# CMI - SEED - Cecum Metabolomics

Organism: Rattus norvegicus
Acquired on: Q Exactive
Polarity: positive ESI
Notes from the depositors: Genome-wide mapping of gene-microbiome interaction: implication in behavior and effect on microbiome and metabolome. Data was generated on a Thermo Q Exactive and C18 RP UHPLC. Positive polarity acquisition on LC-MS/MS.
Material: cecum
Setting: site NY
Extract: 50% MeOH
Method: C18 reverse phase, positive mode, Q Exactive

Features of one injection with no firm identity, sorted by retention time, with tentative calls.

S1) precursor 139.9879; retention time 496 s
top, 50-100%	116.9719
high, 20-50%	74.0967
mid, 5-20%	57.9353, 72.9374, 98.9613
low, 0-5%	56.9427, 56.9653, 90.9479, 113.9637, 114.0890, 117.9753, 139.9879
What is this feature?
Reads as inorganic or metal-containing ion. A better scan would help confirm this.

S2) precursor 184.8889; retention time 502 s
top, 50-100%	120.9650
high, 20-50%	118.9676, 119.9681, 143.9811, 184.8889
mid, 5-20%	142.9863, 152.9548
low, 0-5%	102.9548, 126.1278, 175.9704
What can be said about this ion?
Reads as inorganic or metal-containing ion.

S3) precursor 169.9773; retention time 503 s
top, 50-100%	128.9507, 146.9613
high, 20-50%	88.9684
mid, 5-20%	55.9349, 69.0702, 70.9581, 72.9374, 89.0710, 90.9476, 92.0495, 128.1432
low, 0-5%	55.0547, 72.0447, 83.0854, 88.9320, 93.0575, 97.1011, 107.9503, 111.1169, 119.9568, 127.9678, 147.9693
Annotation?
Reads as inorganic or metal-containing ion.

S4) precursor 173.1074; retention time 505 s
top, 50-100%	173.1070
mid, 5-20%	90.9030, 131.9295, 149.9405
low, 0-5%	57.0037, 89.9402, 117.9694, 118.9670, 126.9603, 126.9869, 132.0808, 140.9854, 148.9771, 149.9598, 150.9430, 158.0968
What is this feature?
Reads as inorganic or metal-containing ion.

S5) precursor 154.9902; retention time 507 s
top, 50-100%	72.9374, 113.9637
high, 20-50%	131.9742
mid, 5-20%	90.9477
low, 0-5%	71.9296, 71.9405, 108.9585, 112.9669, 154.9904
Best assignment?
Reads as inorganic or metal-containing ion.

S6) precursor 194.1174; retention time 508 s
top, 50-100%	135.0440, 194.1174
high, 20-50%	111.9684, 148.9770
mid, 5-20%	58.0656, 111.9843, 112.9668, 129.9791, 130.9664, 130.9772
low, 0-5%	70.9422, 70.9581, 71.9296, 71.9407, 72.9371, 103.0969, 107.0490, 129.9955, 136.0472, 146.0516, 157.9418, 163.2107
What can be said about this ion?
Ion C11H16NO2+, likely [M]+ of C11H16NO2; structure open.

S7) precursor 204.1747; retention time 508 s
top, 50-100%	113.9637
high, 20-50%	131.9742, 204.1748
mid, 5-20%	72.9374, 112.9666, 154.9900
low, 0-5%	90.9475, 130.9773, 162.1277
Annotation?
Best ion formula, uncertain: C14H22N+. The call may need more than this one scan. Some main peaks are unassigned, so the spectrum may be mixed.

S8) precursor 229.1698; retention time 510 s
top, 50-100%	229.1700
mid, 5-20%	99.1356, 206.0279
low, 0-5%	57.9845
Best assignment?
Best ion formula, uncertain: C15H21N2+. A better scan would help confirm this.

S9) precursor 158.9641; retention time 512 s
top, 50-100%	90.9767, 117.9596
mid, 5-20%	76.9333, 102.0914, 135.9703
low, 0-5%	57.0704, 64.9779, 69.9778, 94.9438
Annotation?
Reads as inorganic or metal-containing ion.

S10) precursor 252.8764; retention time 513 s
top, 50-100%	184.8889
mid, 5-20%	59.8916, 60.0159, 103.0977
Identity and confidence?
Reads as inorganic or metal-containing ion.

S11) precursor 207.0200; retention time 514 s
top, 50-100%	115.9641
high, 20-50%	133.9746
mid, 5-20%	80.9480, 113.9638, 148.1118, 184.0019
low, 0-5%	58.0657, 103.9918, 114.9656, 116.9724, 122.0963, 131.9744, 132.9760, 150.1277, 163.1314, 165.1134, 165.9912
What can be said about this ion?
Reads as inorganic or metal-containing ion.

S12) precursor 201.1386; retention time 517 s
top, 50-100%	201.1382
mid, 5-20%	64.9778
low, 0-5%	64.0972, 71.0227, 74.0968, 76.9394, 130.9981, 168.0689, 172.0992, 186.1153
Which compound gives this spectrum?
Best ion formula, uncertain: C13H17N2+. A better scan would help confirm this.

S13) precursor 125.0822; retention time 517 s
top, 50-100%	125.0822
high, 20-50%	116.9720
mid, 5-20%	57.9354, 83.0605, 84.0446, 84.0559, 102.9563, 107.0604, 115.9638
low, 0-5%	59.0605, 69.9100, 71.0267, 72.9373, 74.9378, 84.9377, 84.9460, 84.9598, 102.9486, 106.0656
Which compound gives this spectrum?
Small ions: 84.0559 C3H6N3+, 84.0446 C4H6NO+, 83.0605 C4H7N2+. Possible markers: 84.0446 (glutamate or glutamine fragment). No confident formula. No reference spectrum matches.

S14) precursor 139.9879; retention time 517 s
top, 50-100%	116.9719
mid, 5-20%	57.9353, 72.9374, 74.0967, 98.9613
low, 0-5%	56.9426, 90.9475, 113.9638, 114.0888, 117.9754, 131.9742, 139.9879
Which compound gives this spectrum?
Reads as inorganic or metal-containing ion.

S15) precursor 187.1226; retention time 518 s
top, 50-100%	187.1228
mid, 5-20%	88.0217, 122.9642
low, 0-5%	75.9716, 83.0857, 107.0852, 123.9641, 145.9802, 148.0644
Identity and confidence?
Small ions: 107.0852 C8H11+, 83.0857 C6H11+. No confident formula. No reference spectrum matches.

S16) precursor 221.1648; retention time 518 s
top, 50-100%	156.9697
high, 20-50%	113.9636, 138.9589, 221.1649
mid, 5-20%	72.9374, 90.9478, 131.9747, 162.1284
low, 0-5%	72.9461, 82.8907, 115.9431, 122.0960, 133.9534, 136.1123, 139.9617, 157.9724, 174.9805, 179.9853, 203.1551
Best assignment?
Reads as inorganic or metal-containing ion.

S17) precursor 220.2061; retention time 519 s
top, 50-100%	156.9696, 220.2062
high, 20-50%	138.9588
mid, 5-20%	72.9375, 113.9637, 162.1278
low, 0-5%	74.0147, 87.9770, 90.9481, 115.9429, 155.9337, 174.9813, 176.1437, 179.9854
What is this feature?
Reads as inorganic or metal-containing ion.

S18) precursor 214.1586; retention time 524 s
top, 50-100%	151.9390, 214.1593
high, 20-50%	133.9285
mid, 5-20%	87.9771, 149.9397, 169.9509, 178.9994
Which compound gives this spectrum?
Reads as inorganic or metal-containing ion.

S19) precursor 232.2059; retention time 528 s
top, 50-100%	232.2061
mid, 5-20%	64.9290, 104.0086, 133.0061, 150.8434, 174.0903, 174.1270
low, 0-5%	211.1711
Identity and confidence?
The ion is C16H26N+. A better scan would help confirm this.

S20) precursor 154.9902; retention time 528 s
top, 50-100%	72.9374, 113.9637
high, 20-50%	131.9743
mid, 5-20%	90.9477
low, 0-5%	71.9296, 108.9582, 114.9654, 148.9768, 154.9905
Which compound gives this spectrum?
Reads as inorganic or metal-containing ion.

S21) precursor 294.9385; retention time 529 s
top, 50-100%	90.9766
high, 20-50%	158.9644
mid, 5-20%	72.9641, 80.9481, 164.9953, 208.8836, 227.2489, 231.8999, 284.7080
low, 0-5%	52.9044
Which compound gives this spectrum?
Reads as inorganic or metal-containing ion.

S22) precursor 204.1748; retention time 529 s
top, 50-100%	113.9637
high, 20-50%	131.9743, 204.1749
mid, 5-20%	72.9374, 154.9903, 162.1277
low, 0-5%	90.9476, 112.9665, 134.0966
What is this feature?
Best ion formula, uncertain: C14H22N+. The call may need more than this one scan. Some main peaks are unassigned, so the spectrum may be mixed.
